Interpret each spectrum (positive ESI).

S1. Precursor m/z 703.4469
[223.0610, 8] = C12H7N4O+
[281.0634, 4]
[285.0037, 5]
[300.0612, 4]
[310.3211, 6] = C19H40N3+
[337.2766, 4]
[367.2654, 6] = C14H35N6O5+
[373.1049, 4]
[376.3271, 5] = C18H42N5O3+
[481.3101, 6]
[551.3326, 7]
[561.4975, 5]
[562.4907, 5]
[562.5306, 6]
[603.5287, 9]
[685.4349, 100] = C33H58N8NaO6+ (H2O lost)
[686.4409, 47]
[687.4337, 14]
[694.0466, 5]
[701.4444, 4]
[701.5743, 5]
[701.6434, 7]
Assignment: Tentative composition C33H60N8NaO7+. Likely class: Carboxylic acids and derivatives. tR 11.4 min.

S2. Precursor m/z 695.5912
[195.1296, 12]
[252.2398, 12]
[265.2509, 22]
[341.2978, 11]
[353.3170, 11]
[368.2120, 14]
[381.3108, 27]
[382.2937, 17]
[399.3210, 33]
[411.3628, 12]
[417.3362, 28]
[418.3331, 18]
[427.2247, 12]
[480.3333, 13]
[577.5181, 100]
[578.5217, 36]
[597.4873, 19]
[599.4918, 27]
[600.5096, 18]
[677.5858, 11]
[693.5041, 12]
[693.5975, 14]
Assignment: Tentative composition C41H79N2O6+. This ion alone may not settle the call. tR 10.6 min.

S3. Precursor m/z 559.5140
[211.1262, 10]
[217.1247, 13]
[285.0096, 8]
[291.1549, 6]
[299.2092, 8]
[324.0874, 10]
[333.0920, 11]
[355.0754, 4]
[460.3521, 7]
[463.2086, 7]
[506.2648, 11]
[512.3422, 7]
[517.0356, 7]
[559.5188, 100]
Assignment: Tentative composition C34H68N2NaO2+. This ion alone may not settle the call. tR 11.3 min.

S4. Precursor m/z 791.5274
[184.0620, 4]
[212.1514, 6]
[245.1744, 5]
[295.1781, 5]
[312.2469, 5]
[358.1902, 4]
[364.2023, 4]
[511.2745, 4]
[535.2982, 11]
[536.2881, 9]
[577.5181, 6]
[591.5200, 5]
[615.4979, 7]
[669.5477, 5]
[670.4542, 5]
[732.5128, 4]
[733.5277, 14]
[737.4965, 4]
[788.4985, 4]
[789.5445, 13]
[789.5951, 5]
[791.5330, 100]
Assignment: Tentative composition C45H75O11+. This ion alone may not settle the call. tR 10.5 min.

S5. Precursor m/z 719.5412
[239.2308, 4]
[239.2612, 2]
[253.2537, 3]
[294.2850, 4]
[327.2935, 4]
[329.2806, 3]
[334.1667, 3]
[348.2267, 2]
[373.1135, 2]
[508.4430, 3]
[526.4465, 5]
[527.4594, 3]
[551.5010, 10]
[575.4996, 8] = C35H68NaO4+ (C6H8O4 lost)
[576.4957, 3]
[577.5186, 100]
[578.5258, 36]
[579.5200, 9]
[656.4077, 3]
[658.4296, 5]
[717.4882, 3]
[717.5645, 5]
Assignment: Tentative composition C41H76NaO8+. tR 9.0 min.

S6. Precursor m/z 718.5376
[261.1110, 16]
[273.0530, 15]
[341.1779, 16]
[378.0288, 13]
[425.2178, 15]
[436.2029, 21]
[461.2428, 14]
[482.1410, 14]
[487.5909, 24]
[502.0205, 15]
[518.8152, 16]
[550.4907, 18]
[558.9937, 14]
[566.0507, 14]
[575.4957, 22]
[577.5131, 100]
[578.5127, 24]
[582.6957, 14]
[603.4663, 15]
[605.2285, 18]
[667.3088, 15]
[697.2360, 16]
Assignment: Tentative composition C39H77NO8P+. Much of the strong signal is not assigned to this ion. tR 5.6 min.

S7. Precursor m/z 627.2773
[185.1317, 12] = C14H17+
[231.2122, 12]
[255.1239, 12]
[344.2072, 12]
[363.1010, 12]
[474.2097, 12] = C22H34O11+•
[479.2788, 28] = C30H39O5+ (C2H5NaO6 lost)
[496.2816, 20] = C30H40O6+•
[505.2570, 18]
[507.2224, 28] = C26H35O10+ (C6H9NaO lost)
[523.2683, 96]
[524.2667, 20]
[540.2677, 20] = C29H41NaO8+•
[541.2808, 16] = C31H41O8+ (CH3NaO3 lost)
[567.2570, 100] = C30H40NaO9+ (C2H4O2 lost)
[568.2590, 53]
[570.2580, 12]
[581.2839, 15]
[583.2879, 33] = C31H44NaO9+ (CO2 lost)
[607.2198, 12]
[609.2723, 34]
[610.2697, 13]
Assignment: Likely formula C32H44O11 ([M+Na]+, ion C32H44NaO11+). tR 5.6 min.

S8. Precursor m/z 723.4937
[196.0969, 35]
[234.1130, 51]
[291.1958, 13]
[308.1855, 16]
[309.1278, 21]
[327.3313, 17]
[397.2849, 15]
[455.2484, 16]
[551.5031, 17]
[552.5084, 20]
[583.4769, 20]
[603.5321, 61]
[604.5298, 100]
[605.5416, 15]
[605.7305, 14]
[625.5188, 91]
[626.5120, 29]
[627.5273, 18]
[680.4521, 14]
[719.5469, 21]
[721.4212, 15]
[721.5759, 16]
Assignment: Tentative composition C39H73NaO8P+. tR 10.7 min.

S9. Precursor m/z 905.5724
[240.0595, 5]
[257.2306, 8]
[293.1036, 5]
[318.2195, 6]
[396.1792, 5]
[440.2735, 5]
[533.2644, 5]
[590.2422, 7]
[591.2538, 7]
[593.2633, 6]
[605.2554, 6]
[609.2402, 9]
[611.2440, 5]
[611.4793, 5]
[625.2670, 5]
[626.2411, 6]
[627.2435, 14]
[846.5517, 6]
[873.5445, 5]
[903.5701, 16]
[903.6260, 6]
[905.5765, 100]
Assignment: Tentative composition C55H77N4O7+. This ion alone may not settle the call. tR 11.3 min.

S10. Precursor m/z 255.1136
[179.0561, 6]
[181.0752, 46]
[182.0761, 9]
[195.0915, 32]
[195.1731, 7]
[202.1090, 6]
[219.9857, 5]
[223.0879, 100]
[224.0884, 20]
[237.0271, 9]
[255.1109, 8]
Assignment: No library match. No formula scored well. Neutral losses: CH4O to 223.0879, C2H4O2 to 195.0915. tR 3.3 min.

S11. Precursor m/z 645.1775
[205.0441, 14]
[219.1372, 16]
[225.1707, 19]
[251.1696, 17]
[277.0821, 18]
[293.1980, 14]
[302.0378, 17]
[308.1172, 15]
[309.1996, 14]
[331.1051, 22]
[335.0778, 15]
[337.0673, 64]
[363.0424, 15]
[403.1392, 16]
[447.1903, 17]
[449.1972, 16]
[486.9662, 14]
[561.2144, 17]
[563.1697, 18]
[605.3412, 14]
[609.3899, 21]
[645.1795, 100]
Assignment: Composition C29H34NaO15+; not identified further. This ion alone may not settle the call. tR 4.0 min.

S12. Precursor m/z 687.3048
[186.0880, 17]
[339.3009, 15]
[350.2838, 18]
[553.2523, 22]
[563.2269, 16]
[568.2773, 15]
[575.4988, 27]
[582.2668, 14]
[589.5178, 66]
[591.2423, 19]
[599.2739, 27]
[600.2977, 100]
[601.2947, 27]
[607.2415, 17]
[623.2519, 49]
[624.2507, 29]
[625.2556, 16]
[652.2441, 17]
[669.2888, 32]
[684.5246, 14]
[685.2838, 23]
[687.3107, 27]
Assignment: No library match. No formula scored well. tR 7.9 min.

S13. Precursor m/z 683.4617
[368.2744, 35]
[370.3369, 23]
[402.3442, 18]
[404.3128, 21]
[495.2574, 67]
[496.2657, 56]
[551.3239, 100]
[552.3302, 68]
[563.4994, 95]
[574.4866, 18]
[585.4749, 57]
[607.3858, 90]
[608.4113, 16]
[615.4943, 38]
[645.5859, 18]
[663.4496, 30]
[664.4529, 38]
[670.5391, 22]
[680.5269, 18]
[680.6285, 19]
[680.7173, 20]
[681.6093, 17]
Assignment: Tentative composition C36H69NaO8P+. This ion alone may not settle the call. Much of the strong signal is not assigned to this ion. tR 11.6 min.

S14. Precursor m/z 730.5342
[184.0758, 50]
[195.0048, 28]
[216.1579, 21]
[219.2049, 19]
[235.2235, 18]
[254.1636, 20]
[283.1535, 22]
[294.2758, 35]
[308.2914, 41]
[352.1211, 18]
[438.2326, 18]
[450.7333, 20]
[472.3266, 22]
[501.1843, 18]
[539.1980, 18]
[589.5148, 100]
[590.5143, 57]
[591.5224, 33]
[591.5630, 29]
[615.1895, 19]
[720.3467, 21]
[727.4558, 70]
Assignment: Composition C40H77NO8P+; not identified further. This scan alone may not settle the call. tR 7.1 min.

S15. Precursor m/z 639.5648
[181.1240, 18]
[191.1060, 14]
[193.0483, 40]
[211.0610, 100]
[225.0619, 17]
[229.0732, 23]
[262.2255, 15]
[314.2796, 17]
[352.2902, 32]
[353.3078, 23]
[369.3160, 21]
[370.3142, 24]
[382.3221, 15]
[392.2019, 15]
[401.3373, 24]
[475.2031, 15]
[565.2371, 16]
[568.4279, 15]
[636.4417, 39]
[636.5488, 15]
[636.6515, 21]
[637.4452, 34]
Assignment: Tentative composition C38H75N2O5+. This scan alone may not settle the call. tR 10.2 min.

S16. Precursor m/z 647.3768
[179.0309, 9] = C7H8NaO4+
[181.0513, 8]
[209.1643, 8]
[233.0705, 8]
[384.9322, 10]
[396.8953, 8]
[398.0456, 10]
[417.1710, 9] = C17H30NaO10+
[433.2504, 9]
[439.3171, 15] = C27H44NaO3+
[467.3150, 12] = C28H44NaO4+ (C6H12O6 lost)
[468.3180, 12]
[469.3007, 13] = C22H45O10+ (C12H11Na lost)
[480.2491, 9]
[483.3180, 14] = C23H47O10+ (C11H9Na lost)
[485.3296, 100] = C23H49O10+ (C11H7Na lost)
[486.3215, 24]
[531.3457, 8]
[541.2739, 8]
[557.2878, 12]
[589.3124, 9]
[645.4192, 8]
Assignment: Tentative composition C34H56NaO10+. tR 4.7 min.

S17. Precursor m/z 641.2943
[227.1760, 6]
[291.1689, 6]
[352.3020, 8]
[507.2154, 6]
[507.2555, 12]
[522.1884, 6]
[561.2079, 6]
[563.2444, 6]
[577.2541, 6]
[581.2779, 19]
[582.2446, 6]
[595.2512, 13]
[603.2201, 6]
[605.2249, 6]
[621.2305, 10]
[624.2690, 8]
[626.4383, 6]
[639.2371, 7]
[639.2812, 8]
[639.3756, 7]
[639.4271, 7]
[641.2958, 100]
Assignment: Tentative composition C36H41N4O7+. This scan alone may not settle the call. tR 6.7 min.

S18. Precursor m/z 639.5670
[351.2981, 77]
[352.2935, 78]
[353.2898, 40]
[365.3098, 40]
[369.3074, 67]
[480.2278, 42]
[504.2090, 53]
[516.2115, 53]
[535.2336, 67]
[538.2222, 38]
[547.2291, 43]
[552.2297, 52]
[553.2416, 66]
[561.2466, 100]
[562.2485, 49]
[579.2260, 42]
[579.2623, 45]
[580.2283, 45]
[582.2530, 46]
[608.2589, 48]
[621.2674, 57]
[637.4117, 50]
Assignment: Tentative composition C38H75N2O5+. The call may need more than this one scan. Much of the strong signal is not assigned to this ion. tR 7.9 min.

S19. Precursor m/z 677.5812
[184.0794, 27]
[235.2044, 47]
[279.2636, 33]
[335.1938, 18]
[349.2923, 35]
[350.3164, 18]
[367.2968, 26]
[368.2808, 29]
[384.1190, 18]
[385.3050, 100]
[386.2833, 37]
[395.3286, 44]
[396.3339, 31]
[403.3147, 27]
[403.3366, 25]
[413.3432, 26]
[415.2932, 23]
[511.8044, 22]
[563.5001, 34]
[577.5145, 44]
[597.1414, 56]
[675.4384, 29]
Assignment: Tentative composition C41H77N2O5+. This scan alone may not settle the call. tR 7.3 min.

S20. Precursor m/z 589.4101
[175.0392, 5] = C10H7O3+
[177.0928, 4]
[187.1480, 4]
[223.0448, 4]
[237.1168, 4]
[290.1703, 3]
[361.9240, 4]
[409.3443, 100] = C29H45O+ (C6H12O6 lost)
[410.3514, 16]
[411.3555, 5]
[441.3582, 4]
[485.2702, 4]
[511.2844, 4]
[513.3328, 3]
[515.2657, 5]
[531.2883, 4]
[531.3288, 3]
[532.2704, 53]
[533.2811, 8]
[560.2731, 9]
[564.3014, 4]
[565.2526, 3]
Assignment: Tentative composition C35H57O7+. tR 7.9 min.

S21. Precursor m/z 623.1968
[300.0612, 9]
[301.0721, 2]
[315.0864, 100] = C17H15O6+
[316.0898, 23]
Assignment: [M+H]+ of C29H34O15; a weak lead is COc1ccc(-c2cc(=O)c3c(O)c(OC)c(OC4OC(CO)C(O)C(O)C4OC4OC(C)C(O)C(O)C4O)cc3o2)cc1 or something close to it. tR 4.0 min.

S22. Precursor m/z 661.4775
[184.0733, 16] = C9H12O4+•
[217.1228, 10] = C14H17O2+
[228.1325, 11]
[235.2024, 9]
[238.0903, 9]
[239.2381, 24]
[249.1233, 11]
[279.2416, 10]
[281.1322, 10]
[314.0952, 12]
[335.2553, 13]
[351.3016, 22] = C19H44O3P+
[387.3187, 17]
[485.2010, 11]
[488.3424, 9]
[522.4537, 11]
[549.4794, 10]
[559.3457, 9]
[563.5046, 100] = C36H67O4+ (H3PO4 lost)
[564.5115, 40]
[573.2195, 9]
[641.2396, 9]
Assignment: Probably PA 33:1, C36H69O8P, as [M+H]+. tR 7.6 min.

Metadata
Sample origin: Trachymyrmex septentrionalis fungus garden
Mass spectrometer: maXis
Extract: dichloromethane/methanol
Method: C18 reversed phase, ESI, maXis Q-TOF
Material: fungus garden
Project: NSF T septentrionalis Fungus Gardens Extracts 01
